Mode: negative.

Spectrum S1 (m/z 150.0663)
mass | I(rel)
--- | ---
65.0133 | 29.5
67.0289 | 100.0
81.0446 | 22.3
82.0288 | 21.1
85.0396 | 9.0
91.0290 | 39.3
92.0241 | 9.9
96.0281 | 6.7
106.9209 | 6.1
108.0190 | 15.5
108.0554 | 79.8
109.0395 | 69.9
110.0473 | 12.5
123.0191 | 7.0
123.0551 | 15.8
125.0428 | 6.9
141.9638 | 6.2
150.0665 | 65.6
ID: Mass differences fit HCN to 123.0551, C2H2O to 108.0554, C3H6 to 108.0190. Retention time: 196 s. Collision energy 35.

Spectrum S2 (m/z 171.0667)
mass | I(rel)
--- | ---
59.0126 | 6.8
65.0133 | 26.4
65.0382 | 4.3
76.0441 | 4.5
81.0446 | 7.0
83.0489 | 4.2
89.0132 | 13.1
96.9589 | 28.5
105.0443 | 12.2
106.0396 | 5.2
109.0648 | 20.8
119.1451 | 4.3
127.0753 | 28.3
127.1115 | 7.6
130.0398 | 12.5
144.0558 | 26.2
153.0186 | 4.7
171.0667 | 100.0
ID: Mass differences fit HCN to 144.0558. Retention time: 235 s. Collision energy 35.

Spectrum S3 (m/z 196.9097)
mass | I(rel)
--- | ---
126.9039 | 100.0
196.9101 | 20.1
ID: Likely inorganic or metal-containing ion. Retention time: 204 s. Collision energy 35.

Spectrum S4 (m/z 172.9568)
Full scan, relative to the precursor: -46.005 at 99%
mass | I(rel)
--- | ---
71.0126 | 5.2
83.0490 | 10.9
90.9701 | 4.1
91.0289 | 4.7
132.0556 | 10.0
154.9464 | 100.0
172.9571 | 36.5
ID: Mass differences fit H2O to 154.9464. Candidate ion formulas, none certain: C7H3Cl2O-, score 0.15. Retention time: 223 s. Collision energy 35.

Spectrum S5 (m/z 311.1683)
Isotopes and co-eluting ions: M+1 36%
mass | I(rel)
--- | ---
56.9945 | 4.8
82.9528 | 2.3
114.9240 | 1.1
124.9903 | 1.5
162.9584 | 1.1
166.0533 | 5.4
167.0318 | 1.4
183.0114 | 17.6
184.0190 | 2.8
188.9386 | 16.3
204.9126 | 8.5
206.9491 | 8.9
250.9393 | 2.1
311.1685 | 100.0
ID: C17H27O3S-; most likely C17H28O3S as [M-H]-. No structure assigned. Retention time: 186 s. Collision energy 35.

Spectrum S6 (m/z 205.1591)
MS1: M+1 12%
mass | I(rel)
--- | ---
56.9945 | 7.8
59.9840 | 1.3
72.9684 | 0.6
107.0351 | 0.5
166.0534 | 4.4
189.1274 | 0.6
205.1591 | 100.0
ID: Best ion formula, uncertain: C14H21O-. May be an in-source fragment. Retention time: 173 s. Collision energy 35.

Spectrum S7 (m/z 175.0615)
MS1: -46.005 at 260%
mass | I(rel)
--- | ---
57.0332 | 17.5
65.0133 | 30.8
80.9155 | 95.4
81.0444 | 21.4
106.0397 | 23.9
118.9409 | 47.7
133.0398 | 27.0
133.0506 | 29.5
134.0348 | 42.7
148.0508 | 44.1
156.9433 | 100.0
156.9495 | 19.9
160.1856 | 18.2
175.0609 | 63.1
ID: Best ion formula, uncertain: C7H11O5-. This ion alone may not settle the call. Some main peaks are unassigned, so the spectrum may be mixed. Retention time: 235 s. Collision energy 35.

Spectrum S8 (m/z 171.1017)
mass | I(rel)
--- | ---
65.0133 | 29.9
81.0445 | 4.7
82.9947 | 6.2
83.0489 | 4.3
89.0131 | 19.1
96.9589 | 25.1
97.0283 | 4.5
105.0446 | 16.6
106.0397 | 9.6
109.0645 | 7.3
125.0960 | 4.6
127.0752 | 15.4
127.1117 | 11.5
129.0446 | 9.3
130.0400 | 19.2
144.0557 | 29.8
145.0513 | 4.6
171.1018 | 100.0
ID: Mass differences fit CO2 to 127.1117. The spectrum may be mixed. Retention time: 193 s. Collision energy 35.

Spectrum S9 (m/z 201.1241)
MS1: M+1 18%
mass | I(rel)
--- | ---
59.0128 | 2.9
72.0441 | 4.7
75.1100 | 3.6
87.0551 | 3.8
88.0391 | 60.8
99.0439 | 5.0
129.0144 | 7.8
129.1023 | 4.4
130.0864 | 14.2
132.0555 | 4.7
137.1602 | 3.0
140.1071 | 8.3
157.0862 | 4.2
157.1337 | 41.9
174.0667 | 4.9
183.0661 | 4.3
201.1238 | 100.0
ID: The ion is C9H17N2O3-. This scan alone may not settle the call. Retention time: 200 s. Collision energy 35.

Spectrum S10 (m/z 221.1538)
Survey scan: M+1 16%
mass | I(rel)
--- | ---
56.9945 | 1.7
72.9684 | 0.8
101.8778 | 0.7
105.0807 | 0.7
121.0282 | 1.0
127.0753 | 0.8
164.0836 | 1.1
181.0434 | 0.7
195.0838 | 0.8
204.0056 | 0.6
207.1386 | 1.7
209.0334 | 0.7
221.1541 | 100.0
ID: Best ion formula, uncertain: C14H21O2-. This scan alone may not settle the call. Retention time: 155 s. Collision energy 35.

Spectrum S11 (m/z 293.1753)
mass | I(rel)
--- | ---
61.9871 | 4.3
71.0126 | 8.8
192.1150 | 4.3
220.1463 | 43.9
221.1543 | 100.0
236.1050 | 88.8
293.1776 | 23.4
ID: The ion is C17H25O4-. This scan alone may not settle the call. Retention time: 191 s. Collision energy 35.

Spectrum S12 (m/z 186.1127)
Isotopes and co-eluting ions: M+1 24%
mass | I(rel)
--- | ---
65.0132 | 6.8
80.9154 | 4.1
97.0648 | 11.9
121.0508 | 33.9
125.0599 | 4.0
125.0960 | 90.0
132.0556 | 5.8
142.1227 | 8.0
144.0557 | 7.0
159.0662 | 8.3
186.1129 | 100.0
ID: C9H16NO3-; most likely C9H17NO3 as [M-H]-. No structure assigned. Retention time: 165 s. Collision energy 35.

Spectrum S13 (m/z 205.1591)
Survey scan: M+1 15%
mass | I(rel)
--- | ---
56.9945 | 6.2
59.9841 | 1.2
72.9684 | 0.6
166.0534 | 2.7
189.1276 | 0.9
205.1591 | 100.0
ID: Best ion formula, uncertain: C14H21O-. May be an in-source fragment. Retention time: 222 s. Collision energy 35.

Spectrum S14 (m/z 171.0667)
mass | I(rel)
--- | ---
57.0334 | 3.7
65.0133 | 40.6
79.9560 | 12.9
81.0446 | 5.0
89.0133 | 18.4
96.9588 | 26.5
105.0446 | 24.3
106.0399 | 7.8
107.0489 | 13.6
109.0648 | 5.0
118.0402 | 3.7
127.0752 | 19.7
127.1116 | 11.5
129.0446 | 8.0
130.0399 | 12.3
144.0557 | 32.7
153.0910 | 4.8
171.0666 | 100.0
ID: Best ion formula, uncertain: C9H7N4-. May be an in-source fragment. The spectrum may be mixed. Retention time: 164 s. Collision energy 35.

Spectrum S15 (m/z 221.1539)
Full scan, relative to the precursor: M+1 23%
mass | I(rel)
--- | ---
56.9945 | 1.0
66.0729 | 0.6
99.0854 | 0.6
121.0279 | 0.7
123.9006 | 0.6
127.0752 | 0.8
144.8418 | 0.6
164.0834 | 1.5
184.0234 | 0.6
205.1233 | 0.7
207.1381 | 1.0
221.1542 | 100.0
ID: Best ion formula, uncertain: C14H21O2-. This scan alone may not settle the call. Retention time: 187 s. Collision energy 35.

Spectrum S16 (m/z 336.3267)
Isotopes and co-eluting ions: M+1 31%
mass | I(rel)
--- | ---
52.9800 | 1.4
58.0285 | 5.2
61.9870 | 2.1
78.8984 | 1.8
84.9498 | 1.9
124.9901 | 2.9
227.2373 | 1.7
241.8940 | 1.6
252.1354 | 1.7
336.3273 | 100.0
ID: The ion is C22H42NO-. This scan alone may not settle the call. Retention time: 206 s. Collision energy 35.

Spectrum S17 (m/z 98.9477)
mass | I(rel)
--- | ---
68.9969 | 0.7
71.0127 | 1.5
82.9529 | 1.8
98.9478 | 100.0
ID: Likely inorganic or metal-containing ion. This scan alone may not settle the call. The spectrum may be mixed. Retention time: 192 s. Collision energy 35.

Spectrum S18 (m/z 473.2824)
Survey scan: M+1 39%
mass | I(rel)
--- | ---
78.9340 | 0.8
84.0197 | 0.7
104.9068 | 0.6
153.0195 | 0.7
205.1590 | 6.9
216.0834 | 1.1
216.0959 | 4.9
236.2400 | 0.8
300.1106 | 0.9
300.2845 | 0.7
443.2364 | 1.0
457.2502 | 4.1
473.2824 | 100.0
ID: Best ion formula, uncertain: C28H42O4P-. This scan alone may not settle the call. Retention time: 186 s. Collision energy 35.

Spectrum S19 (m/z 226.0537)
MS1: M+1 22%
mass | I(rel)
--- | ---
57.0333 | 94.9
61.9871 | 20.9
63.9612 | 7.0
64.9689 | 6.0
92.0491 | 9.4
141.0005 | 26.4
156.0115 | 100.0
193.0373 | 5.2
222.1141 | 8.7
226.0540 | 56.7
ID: The ion is C10H12NO3S-. Retention time: 159 s. Collision energy 35.

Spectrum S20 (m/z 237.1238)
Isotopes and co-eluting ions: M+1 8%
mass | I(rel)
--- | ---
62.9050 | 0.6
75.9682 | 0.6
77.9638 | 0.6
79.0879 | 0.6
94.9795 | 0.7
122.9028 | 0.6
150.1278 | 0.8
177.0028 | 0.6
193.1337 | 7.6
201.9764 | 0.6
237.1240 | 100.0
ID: The ion is C12H17N2O3-. This scan alone may not settle the call. Retention time: 190 s. Collision energy 35.

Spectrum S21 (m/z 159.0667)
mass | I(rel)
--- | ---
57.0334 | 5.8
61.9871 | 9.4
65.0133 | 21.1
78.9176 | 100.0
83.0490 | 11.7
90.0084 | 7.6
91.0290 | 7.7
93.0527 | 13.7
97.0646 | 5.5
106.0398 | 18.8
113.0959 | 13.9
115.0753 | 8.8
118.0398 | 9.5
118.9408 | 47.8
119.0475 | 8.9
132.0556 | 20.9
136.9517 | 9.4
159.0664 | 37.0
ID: Best ion formula, uncertain: C8H7N4-. This scan alone may not settle the call. Retention time: 200 s. Collision energy 35.

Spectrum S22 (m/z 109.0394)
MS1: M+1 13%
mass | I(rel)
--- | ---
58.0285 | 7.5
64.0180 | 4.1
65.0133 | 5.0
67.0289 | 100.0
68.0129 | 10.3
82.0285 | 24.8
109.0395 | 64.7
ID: Mass differences fit HCN to 82.0285, C2H2O to 67.0289. Retention time: 197 s. Collision energy 35.

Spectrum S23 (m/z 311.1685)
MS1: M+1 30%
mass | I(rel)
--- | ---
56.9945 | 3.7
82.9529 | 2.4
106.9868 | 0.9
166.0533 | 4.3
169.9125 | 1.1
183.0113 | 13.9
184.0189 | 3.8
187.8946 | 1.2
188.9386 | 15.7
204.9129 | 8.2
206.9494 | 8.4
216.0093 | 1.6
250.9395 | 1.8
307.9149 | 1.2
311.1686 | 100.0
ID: C17H27O3S-; most likely C17H28O3S as [M-H]-. No structure assigned. Retention time: 227 s. Collision energy 35.

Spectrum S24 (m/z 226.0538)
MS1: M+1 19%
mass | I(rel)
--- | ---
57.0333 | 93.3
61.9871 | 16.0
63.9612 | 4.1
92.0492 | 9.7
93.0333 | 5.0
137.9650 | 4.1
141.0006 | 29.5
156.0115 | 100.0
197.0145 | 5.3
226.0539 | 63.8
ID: Best ion formula, uncertain: C10H12NO3S-. This spectrum alone may not be enough to confirm it. Retention time: 188 s. Collision energy 35.

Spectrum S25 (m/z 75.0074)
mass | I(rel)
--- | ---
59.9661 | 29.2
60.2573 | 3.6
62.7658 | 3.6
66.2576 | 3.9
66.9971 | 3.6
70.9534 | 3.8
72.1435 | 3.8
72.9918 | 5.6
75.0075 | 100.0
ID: Likely inorganic or metal-containing ion. Retention time: 188 s. Collision energy 35.

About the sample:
Acquired on: Q Exactive
Latitude and longitude as deposited: 48.15 N, 123.01 W
Time: 48 hours
Setting: Puget Sound seawater, 8 m depth, summer
Dose: 90 nM
Treatment: 13C7,15N-labelled homarine
Method: HILIC negative mode DDA
Material: marine particulate matter on filter
Dataset: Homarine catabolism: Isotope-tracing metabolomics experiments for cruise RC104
